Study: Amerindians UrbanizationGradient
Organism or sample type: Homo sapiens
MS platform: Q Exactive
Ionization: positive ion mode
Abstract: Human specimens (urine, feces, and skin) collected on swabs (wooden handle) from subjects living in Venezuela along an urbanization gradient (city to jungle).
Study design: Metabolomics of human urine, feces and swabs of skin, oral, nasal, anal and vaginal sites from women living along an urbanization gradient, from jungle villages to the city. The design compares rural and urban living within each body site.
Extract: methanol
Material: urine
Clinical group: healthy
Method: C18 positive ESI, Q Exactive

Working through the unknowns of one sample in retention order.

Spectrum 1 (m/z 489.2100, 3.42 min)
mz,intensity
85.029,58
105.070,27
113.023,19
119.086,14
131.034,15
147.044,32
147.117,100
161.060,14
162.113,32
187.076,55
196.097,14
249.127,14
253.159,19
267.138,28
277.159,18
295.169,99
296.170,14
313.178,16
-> Mass differences fit C6H8O6 to 313.178. By mass alone: 147.117 C11H15+, 119.086 C9H11+, 113.023 C5H5O3+, 105.070 C8H9+, 85.029 C4H5O2+. Candidate ion formulas, none certain: C21H33N2O11+, score 0.25. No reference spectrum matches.

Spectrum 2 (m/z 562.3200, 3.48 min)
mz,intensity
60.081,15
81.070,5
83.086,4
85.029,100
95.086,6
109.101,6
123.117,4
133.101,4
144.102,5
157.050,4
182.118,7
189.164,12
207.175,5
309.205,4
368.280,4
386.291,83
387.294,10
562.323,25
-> C27H48NO11+; most likely C27H47NO11 as [M+H]+. No structure assigned. Estimated probability 0.81.
Peak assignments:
  562.323 precursor
  386.291 C21H40NO5+
  368.280 C21H38NO4+
  207.175 C14H23O+
  189.164 C14H21+
  182.118 C10H16NO2+
  157.050 C7H9O4+
  144.102 C7H14NO2+
  133.101 C10H13+
  123.117 C9H15+
  109.101 C8H13+
  95.086 C7H11+
  85.029 C4H5O2+
  81.070 C6H9+
  60.081 C3H10N+

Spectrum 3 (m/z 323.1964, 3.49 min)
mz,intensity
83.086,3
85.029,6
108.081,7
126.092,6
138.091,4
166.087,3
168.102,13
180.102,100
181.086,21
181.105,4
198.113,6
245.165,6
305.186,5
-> Best ion formula, uncertain: C17H27N2O4+. A better scan would help confirm this. Estimated probability 0.79.
Peak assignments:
  305.186 C17H25N2O3+ loss of H2O
  245.165 C15H21N2O+ loss of C2H6O3
  198.113 C10H16NO3+
  181.086 C10H13O3+
  180.102 C10H14NO2+
  168.102 C9H14NO2+
  126.092 C7H12NO+
  108.081 C7H10N+
  85.029 C4H5O2+

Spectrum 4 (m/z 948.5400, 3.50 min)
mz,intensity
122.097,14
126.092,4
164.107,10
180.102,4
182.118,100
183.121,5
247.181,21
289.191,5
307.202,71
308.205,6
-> By mass alone: 164.107 C10H14NO+, 122.097 C8H12N+. No confident formula. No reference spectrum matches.

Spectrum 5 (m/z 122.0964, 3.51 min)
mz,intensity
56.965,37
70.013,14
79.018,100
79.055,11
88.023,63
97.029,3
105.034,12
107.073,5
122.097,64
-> Best ion formula, uncertain: C8H12N+. This spectrum alone may not be enough to confirm it. Some main peaks are unassigned, so the spectrum may be mixed.

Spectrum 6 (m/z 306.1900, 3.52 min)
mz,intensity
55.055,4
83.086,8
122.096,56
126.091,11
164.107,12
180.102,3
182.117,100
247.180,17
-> By mass alone: 122.096 C8H12N+, 83.086 C6H11+. No confident formula. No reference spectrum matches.

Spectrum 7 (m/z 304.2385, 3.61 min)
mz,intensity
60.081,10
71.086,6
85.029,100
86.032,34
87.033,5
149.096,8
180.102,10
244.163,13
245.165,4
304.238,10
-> By mass alone: 85.029 C4H5O2+, 71.086 C5H11+, 60.081 C3H10N+. No confident formula. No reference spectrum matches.

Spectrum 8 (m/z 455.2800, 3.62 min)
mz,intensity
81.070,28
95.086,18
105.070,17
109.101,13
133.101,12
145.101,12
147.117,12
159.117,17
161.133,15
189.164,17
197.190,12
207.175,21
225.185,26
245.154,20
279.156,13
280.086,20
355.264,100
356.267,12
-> Best ion formula, uncertain: C28H39O5+. Estimated probability 0.55.
Peak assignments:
  355.264 C24H35O2+
  245.154 C16H21O2+
  225.185 C14H25O2+
  207.175 C14H23O+
  197.190 C13H25O+
  189.164 C14H21+
  161.133 C12H17+
  159.117 C12H15+
  147.117 C11H15+
  145.101 C11H13+
  133.101 C10H13+
  109.101 C8H13+
  105.070 C8H9+
  95.086 C7H11+
  81.070 C6H9+

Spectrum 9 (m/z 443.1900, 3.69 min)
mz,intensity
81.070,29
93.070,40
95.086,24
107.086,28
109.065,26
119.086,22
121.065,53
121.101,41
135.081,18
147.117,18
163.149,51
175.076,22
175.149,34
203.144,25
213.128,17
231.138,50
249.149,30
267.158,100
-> Mass differences fit C6H8O6 to 267.158. By mass alone: 163.149 C12H19+, 147.117 C11H15+, 135.081 C9H11O+, 121.101 C9H13+, 121.065 C8H9O+, 119.086 C9H11+, 109.065 C7H9O+, 107.086 C8H11+, 95.086 C7H11+, 93.070 C7H9+, 81.070 C6H9+. Candidate ion formulas, none certain: C19H32NaO10+, score 0.33. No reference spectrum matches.

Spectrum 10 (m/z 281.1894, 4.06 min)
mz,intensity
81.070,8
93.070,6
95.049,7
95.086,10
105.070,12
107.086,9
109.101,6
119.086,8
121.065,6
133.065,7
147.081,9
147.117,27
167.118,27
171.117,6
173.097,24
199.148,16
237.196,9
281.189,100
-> The ion is C20H25O+. Estimated probability 1.00.
Peak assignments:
  281.189 precursor
  199.148 C15H19+ loss of C5H6O
  173.097 C12H13O+
  171.117 C13H15+
  147.117 C11H15+
  147.081 C10H11O+
  133.065 C9H9O+
  121.065 C8H9O+
  119.086 C9H11+
  109.101 C8H13+
  107.086 C8H11+
  105.070 C8H9+
  95.086 C7H11+
  95.049 C6H7O+
  93.070 C7H9+
  81.070 C6H9+
Ranked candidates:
  CC12CCc3occc3C1CCC13CC(C=O)C(CCC12)C3 as [M+H-H2O]+ (24%)
  Cafestol, CC12CCc3occc3C1CCC13CC(CCC12)C(O)(CO)C3 as [M+H-2H2O]+ (9%)
  CC12CCc3occc3C1CCC13CC(CO)C(O)(CCC12)C3 as [M+H-2H2O]+ (4%)
  none of these (63%)

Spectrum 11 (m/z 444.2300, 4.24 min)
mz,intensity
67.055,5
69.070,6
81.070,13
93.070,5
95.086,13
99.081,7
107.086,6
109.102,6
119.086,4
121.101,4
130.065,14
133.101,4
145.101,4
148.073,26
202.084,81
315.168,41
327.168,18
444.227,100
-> By mass alone: 145.101 C11H13+, 133.101 C10H13+, 130.065 C9H8N+, 121.101 C9H13+, 119.086 C9H11+, 109.102 C8H13+, 107.086 C8H11+, 99.081 C6H11O+, 95.086 C7H11+, 93.070 C7H9+, 81.070 C6H9+, 69.070 C5H9+, 67.055 C5H7+. No confident formula. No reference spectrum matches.

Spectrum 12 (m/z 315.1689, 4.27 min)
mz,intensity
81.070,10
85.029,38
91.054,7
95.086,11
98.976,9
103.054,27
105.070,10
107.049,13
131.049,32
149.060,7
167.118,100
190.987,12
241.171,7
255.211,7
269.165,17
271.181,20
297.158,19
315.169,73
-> Mass differences fit H2O to 297.158. By mass alone: 167.118 C9H15N2O+, 105.070 C8H9+, 103.054 C8H7+, 95.086 C7H11+, 91.054 C7H7+, 85.029 C4H5O2+, 81.070 C6H9+. No confident formula. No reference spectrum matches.

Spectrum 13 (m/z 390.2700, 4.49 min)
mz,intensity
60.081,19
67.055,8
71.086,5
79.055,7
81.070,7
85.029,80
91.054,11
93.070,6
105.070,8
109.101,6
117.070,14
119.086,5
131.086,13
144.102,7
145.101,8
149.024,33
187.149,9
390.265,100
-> By mass alone: 145.101 C11H13+, 131.086 C10H11+, 119.086 C9H11+, 117.070 C9H9+, 109.101 C8H13+, 105.070 C8H9+, 93.070 C7H9+, 91.054 C7H7+, 85.029 C4H5O2+, 81.070 C6H9+, 79.055 C6H7+, 71.086 C5H11+, 67.055 C5H7+, 60.081 C3H10N+. No confident formula. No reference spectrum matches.

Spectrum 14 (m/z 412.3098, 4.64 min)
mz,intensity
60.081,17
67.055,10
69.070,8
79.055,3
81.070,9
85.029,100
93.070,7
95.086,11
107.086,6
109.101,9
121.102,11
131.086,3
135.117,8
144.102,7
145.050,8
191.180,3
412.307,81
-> By mass alone: 144.102 C7H14NO2+, 135.117 C10H15+, 121.102 C9H13+, 109.101 C8H13+, 107.086 C8H11+, 95.086 C7H11+, 93.070 C7H9+, 85.029 C4H5O2+, 81.070 C6H9+, 69.070 C5H9+, 67.055 C5H7+, 60.081 C3H10N+. No confident formula. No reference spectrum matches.

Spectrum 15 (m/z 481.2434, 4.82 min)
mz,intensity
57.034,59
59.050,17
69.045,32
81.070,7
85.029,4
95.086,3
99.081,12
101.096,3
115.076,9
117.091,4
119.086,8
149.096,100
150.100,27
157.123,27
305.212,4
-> By mass alone: 157.123 C9H17O2+, 149.096 C10H13O+, 119.086 C9H11+, 115.076 C6H11O2+, 99.081 C6H11O+, 81.070 C6H9+, 69.045 C3H5N2+, 59.050 C3H7O+, 57.034 C3H5O+. No confident formula. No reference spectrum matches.

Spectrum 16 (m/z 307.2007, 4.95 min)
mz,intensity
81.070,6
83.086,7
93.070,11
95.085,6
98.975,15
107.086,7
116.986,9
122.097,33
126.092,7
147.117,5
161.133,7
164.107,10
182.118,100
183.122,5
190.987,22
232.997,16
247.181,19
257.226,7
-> By mass alone: 164.107 C10H14NO+, 161.133 C12H17+, 147.117 C11H15+, 126.092 C7H12NO+, 122.097 C8H12N+, 107.086 C8H11+, 95.085 C7H11+, 93.070 C7H9+, 83.086 C6H11+, 81.070 C6H9+. Candidate ion formulas, none certain: C17H27N2O3+, score 0.21. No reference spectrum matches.

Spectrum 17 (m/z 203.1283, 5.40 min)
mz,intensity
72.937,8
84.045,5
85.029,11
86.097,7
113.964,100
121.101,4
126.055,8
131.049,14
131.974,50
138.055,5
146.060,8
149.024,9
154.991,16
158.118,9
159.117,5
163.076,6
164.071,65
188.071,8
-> By mass alone: 86.097 C5H12N+, 85.029 C4H5O2+. No confident formula. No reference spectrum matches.

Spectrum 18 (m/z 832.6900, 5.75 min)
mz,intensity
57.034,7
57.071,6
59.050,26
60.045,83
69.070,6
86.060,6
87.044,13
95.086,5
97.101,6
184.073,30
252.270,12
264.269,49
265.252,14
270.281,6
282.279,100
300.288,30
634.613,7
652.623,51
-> By mass alone: 97.101 C7H13+, 95.086 C7H11+, 87.044 C4H7O2+, 86.060 C4H8NO+, 69.070 C5H9+, 60.045 C2H6NO+, 59.050 C3H7O+, 57.071 C4H9+, 57.034 C3H5O+. No confident formula. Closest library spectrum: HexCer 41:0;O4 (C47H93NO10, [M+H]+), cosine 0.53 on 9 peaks; too weak to name it.

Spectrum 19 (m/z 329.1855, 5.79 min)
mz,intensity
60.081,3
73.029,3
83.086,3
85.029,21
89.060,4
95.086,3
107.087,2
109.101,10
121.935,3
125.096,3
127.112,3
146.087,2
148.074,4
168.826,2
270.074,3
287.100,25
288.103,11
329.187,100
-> By mass alone: 127.112 C8H15O+, 109.101 C8H13+, 107.087 C8H11+, 95.086 C7H11+, 89.060 C4H9O2+, 85.029 C4H5O2+, 83.086 C6H11+, 73.029 C3H5O2+, 60.081 C3H10N+. No confident formula. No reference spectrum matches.

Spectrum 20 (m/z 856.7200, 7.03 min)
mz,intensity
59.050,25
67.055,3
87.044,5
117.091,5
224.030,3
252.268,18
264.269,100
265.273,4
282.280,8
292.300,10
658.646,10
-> A weak lead: HexCer 44:1;O3, C50H97NO9, [M+H]+. Estimated probability 0.53.
Peak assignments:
  658.646 C48H82+•
  292.300 C20H38N+
  282.280 C18H36NO+
  264.269 C18H34N+
  252.268 C17H34N+
  117.091 C6H13O2+
  87.044 C4H7O2+
  59.050 C3H7O+

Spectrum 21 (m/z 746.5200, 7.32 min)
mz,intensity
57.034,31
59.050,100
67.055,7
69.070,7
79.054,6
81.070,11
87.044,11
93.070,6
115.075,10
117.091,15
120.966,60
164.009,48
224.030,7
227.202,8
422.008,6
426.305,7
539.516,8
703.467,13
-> By mass alone: 117.091 C6H13O2+, 93.070 C7H9+, 87.044 C4H7O2+, 81.070 C6H9+, 79.054 C6H7+, 69.070 C5H9+, 67.055 C5H7+, 59.050 C3H7O+, 57.034 C3H5O+. No confident formula. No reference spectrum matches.

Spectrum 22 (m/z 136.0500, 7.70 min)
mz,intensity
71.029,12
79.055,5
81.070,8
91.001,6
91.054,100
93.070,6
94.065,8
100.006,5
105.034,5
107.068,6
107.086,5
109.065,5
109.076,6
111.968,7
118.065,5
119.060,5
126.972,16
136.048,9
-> By mass alone: 81.070 C6H9+. No confident formula. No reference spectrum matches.

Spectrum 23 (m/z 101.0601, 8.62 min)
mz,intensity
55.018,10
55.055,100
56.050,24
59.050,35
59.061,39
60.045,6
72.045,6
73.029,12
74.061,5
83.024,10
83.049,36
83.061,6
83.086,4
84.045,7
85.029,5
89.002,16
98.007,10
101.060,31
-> Likely 5-valerolactone, O=C1CCCCO1 or a close isomer (C5H8O2, [M+H]+). Likely class: Lactones. Estimated probability 0.72.
Peak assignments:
  101.060 precursor
  85.029 C4H5O2+ loss of CH4
  83.049 C5H7O+ loss of H2O
  73.029 C3H5O2+ loss of C2H4
  59.050 C3H7O+ loss of C2H2O
  55.055 C4H7+ loss of CH2O2
  55.018 C3H3O+ loss of C2H6O
Ranked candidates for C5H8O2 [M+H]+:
  5-valerolactone, O=C1CCCCO1 (24%)
  Gamma-Valerolactone, CC1CCC(=O)O1 (4%)
  none of these (72%)

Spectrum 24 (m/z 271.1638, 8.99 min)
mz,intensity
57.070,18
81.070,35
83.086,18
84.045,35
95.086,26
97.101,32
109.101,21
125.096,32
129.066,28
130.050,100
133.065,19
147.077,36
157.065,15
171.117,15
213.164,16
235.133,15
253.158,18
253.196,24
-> By mass alone: 147.077 C5H11N2O3+, 130.050 C5H8NO3+, 129.066 C5H9N2O2+, 109.101 C8H13+, 97.101 C7H13+, 95.086 C7H11+, 84.045 C4H6NO+, 83.086 C6H11+, 81.070 C6H9+, 57.070 C4H9+. No confident formula. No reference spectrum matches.

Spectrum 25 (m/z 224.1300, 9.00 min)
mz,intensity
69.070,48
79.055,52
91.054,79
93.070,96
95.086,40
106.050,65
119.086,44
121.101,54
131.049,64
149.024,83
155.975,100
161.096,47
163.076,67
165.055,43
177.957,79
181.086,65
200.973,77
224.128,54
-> By mass alone: 121.101 C9H13+, 119.086 C9H11+, 106.050 C3H8NO3+, 95.086 C7H11+, 93.070 C7H9+, 91.054 C7H7+, 79.055 C6H7+, 69.070 C5H9+. No confident formula. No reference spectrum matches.
